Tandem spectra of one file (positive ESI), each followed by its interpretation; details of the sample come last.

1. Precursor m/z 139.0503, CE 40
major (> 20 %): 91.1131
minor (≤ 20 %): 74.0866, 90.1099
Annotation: Tentative composition C6H7N2O2+. Some main peaks are unassigned, so the spectrum may be mixed. Retention 166 s.

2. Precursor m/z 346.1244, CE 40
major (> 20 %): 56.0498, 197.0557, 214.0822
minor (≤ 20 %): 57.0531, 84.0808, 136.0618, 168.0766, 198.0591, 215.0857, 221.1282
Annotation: Neutral losses: C5H8O4 to 214.0822. Low-mass fragments fit 168.0766 C7H10N3O2+, 136.0618 C5H6N5+, 84.0808 C5H10N+, 56.0498 C3H6N+. Retention 167 s.

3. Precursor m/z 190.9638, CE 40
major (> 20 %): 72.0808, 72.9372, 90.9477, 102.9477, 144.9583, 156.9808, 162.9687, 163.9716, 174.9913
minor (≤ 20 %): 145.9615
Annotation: Neutral losses: CO to 162.9687, CH2O2 to 144.9583. Retention 162 s.

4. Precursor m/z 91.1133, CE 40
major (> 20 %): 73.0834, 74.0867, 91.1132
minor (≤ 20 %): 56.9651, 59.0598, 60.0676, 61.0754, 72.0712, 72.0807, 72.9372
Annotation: Neutral losses: NH3 to 74.0867. The spectrum may be mixed. Retention 166 s.

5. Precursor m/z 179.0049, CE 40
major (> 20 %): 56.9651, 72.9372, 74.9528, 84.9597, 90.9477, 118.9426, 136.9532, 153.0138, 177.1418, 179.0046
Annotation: Likely inorganic or metal-containing ion. Confidence 0.65. The spectrum may be mixed. Retention 164 s.

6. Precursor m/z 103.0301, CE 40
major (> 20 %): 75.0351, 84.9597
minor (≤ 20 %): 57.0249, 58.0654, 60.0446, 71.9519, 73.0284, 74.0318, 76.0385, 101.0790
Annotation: Tentative composition C4H5O3+. The selected precursor is its M+2 isotope peak. The spectrum may be mixed. Retention 165 s.

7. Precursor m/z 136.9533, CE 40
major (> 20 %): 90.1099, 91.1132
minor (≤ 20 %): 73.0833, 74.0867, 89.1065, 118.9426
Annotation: Likely iron adduct ion: FeCH5O4+. This scan alone may not settle the call. Confidence 0.95. The spectrum may be mixed. Retention 165 s.

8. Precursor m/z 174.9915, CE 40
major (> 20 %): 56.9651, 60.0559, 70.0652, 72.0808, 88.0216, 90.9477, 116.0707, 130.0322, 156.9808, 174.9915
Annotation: Neutral losses: H2O to 156.9808. The spectrum may be mixed. Retention 162 s.

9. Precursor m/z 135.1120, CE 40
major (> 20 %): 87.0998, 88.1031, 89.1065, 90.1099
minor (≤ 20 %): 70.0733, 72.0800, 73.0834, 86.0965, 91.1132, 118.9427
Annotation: Neutral losses: CH2O2 to 89.1065. Low-mass fragments fit 86.0965 C5H12N+. The spectrum may be mixed. Retention 167 s.

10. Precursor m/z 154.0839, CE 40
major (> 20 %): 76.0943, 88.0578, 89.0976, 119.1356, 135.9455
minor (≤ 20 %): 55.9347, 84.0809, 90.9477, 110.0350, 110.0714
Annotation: Low-mass fragments fit 110.0714 C5H8N3+, 110.0350 C4H4N3O+, 84.0809 C5H10N+. Retention 168 s.

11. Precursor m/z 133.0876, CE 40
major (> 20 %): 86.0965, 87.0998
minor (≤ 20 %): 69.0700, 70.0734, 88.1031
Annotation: Low-mass fragments fit 69.0700 C5H9+. The spectrum may be mixed. Retention 167 s.

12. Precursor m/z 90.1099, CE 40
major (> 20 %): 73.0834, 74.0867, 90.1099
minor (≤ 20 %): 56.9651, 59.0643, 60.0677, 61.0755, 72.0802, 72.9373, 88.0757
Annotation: Neutral losses: NH3 to 73.0834. Retention 166 s.

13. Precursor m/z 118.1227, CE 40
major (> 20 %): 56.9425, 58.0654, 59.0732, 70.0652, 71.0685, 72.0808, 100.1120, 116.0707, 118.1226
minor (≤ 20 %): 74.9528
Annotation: [M+H]+ of C6H15NO; best candidate, uncertain: N,N-Diethylethanolamine, CCN(CC)CCO. Confidence 0.64. The spectrum may be mixed. Retention 166 s.
Annotated peaks: 118.1226 = C6H16NO+ (precursor); 100.1120 = C6H14N+ (H2O lost); 72.0808 = C4H10N+ (C2H6O lost); 70.0652 = C4H8N+ (C2H8O lost); 58.0654 = C3H8N+ (C3H8O lost)
Chance of each structure for C6H15NO [M+H]+: N,N-Diethylethanolamine, CCN(CC)CCO: 0.64; other: 0.36

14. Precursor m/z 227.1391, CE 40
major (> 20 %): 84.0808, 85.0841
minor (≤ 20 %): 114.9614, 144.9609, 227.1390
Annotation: Low-mass fragments fit 84.0808 C5H10N+. Retention 166 s.

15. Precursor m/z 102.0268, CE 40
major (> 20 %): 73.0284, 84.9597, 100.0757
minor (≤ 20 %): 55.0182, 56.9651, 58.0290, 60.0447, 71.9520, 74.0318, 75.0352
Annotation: Composition C4H5O3+; not identified further. The selected precursor is its M+1 isotope peak. Retention 164 s.

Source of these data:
Organism or sample type: Caenorhabditis elegans
Sample: extract: Unfractionated; method: positive mode; treatment: heat shock
Study: Heatshock response of C. elegans using IROA (II)
